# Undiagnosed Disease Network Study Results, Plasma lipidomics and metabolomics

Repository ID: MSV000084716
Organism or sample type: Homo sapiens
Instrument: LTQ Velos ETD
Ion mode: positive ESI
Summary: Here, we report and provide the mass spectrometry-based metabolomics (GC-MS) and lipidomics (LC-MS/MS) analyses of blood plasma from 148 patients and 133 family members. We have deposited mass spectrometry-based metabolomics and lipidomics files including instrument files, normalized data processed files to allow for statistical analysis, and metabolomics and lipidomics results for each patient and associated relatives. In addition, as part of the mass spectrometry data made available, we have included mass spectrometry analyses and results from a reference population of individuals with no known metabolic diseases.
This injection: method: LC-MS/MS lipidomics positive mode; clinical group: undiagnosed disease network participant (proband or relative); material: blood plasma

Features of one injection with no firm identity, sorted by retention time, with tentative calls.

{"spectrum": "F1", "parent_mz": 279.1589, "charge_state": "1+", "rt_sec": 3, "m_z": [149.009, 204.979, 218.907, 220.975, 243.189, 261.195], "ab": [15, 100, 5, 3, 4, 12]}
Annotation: Ion formula C16H23O4+; adduct and structure open. A better scan would help confirm this. Much of the strong signal is not assigned to this ion.

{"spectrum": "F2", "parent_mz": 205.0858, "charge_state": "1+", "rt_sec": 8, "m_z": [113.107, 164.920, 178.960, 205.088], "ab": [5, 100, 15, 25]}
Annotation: Likely inorganic or metal-containing ion. A better scan would help confirm this.

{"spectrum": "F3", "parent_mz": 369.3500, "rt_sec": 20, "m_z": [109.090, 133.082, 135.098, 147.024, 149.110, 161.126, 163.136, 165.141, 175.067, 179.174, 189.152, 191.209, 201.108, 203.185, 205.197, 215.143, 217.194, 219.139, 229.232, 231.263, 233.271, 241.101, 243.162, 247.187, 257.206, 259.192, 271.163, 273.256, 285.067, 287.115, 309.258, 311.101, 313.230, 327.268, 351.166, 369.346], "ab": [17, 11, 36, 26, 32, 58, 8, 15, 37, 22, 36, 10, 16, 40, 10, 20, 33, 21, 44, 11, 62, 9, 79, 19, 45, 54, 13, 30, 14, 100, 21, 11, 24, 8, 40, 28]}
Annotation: Ion formula C27H45+; adduct and structure open. A better scan would help confirm this. Much of the strong signal is not assigned to this ion.
